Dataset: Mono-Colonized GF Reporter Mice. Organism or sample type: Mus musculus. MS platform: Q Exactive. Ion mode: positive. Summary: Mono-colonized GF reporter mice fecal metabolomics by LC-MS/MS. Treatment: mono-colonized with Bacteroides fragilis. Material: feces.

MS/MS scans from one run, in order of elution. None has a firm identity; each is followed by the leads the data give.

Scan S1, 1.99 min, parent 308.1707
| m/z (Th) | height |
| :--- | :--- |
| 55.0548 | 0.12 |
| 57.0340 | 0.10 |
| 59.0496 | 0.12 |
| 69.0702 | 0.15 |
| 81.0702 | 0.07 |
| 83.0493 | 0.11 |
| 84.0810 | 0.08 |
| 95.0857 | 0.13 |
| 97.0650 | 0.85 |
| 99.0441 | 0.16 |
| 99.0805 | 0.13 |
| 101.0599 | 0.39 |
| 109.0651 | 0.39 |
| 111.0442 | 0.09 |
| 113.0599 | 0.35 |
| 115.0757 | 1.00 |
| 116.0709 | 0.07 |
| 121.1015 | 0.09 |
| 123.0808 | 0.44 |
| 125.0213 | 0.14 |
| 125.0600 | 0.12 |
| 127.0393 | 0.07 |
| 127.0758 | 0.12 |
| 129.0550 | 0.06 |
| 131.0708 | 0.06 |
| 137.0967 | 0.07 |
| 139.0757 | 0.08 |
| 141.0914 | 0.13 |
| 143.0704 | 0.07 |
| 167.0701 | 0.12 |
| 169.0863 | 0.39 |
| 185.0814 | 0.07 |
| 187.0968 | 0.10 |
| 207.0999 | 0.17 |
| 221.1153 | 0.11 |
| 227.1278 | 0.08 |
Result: Best ion formula, uncertain: C13H26NO7+. (p = 0.75).
Annotated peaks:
  m/z 227.1278 C12H19O4+ loss of CH7NO3
  m/z 187.0968 C9H15O4+ loss of C4H11NO3
  m/z 169.0863 C9H13O3+ loss of C4H13NO4
  m/z 167.0701 C9H11O3+ loss of C4H15NO4
  m/z 143.0704 C7H11O3+ loss of C6H15NO4
  m/z 141.0914 C8H13O2+ loss of C5H13NO5
  m/z 139.0757 C8H11O2+ loss of C5H15NO5
  m/z 131.0708 C6H11O3+ loss of C7H15NO4
  m/z 129.0550 C6H9O3+ loss of C7H17NO4
  m/z 127.0758 C7H11O2+ loss of C6H15NO5
  m/z 127.0393 C6H7O3+ loss of C7H19NO4
  m/z 125.0600 C7H9O2+ loss of C6H17NO5
  m/z 115.0757 C6H11O2+ loss of C7H15NO5
  m/z 113.0599 C6H9O2+ loss of C7H17NO5
  m/z 111.0442 C6H7O2+ loss of C7H19NO5
  m/z 109.0651 C7H9O+ loss of C6H17NO6
  m/z 101.0599 C5H9O2+
  m/z 99.0805 C6H11O+
  m/z 99.0441 C5H7O2+
  m/z 97.0650 C6H9O+
  m/z 95.0857 C7H11+
  m/z 83.0493 C5H7O+
  m/z 81.0702 C6H9+
  m/z 69.0702 C5H9+
  m/z 59.0496 C3H7O+
  m/z 57.0340 C3H5O+
  m/z 55.0548 C4H7+

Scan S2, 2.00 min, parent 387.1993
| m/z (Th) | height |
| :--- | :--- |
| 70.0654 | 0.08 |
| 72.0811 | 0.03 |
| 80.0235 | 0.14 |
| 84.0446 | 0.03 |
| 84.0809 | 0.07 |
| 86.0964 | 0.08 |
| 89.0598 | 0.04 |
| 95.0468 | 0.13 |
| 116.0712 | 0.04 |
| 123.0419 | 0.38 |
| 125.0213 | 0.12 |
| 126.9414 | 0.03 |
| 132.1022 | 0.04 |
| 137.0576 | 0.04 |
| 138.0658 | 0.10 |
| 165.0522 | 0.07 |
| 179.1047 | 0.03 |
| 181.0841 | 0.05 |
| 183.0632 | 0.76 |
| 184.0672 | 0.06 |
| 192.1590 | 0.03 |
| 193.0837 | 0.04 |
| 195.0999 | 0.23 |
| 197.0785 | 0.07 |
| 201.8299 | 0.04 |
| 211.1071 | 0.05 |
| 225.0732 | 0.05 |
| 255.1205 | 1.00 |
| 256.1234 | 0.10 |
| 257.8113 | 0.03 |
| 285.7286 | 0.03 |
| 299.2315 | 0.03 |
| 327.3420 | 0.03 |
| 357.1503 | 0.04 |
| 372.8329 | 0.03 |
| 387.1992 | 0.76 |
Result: Best ion formula, uncertain: C17H32NaO8+. (p = 0.71).
Annotated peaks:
  m/z 387.1992 C17H32NaO8+ precursor
  m/z 255.1205 C11H20NaO5+ loss of C6H12O3
  m/z 225.0732 C9H14NaO5+ loss of C8H18O3
  m/z 197.0785 C8H14NaO4+ loss of C9H18O4
  m/z 195.0999 C9H16NaO3+ loss of C8H16O5
  m/z 183.0632 C7H12NaO4+
  m/z 181.0841 C8H14NaO3+
  m/z 165.0522 C7H10NaO3+
  m/z 137.0576 C6H10NaO2+
  m/z 125.0213 C4H6NaO3+
  m/z 123.0419 C5H8NaO2+
  m/z 95.0468 C4H8NaO+

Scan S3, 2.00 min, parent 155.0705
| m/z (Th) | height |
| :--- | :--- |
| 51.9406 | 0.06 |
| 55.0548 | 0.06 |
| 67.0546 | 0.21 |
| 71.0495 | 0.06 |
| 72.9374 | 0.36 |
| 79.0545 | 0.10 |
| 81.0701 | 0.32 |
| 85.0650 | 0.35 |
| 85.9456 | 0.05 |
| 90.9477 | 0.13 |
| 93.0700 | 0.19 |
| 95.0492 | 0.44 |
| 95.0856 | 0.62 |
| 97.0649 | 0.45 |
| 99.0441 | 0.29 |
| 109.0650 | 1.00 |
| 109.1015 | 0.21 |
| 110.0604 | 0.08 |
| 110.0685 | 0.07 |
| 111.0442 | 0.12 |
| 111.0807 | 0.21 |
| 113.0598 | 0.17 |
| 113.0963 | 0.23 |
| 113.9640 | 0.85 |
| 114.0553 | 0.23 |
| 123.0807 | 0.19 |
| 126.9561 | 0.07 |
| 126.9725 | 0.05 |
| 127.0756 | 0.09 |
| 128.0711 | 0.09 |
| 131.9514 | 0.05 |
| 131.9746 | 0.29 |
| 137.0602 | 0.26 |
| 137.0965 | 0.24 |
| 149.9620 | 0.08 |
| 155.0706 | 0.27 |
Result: Likely formula C8H10O3 ([M+H]+, ion C8H11O3+). (p = 0.75).
Annotated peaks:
  m/z 155.0706 C8H11O3+ precursor
  m/z 137.0602 C8H9O2+ loss of H2O
  m/z 127.0756 C7H11O2+ loss of CO
  m/z 113.0598 C6H9O2+ loss of C2H2O
  m/z 111.0807 C7H11O+ loss of CO2
  m/z 111.0442 C6H7O2+ loss of C2H4O
  m/z 109.0650 C7H9O+ loss of CH2O2
  m/z 99.0441 C5H7O2+ loss of C3H4O
  m/z 97.0649 C6H9O+ loss of C2H2O2
  m/z 95.0492 C6H7O+ loss of C2H4O2
  m/z 93.0700 C7H9+ loss of CH2O3
  m/z 85.0650 C5H9O+ loss of C3H2O2
  m/z 81.0701 C6H9+ loss of C2H2O3
  m/z 79.0545 C6H7+ loss of C2H4O3
  m/z 71.0495 C4H7O+ loss of C4H4O2
  m/z 67.0546 C5H7+ loss of C3H4O3
  m/z 55.0548 C4H7+ loss of C4H4O3
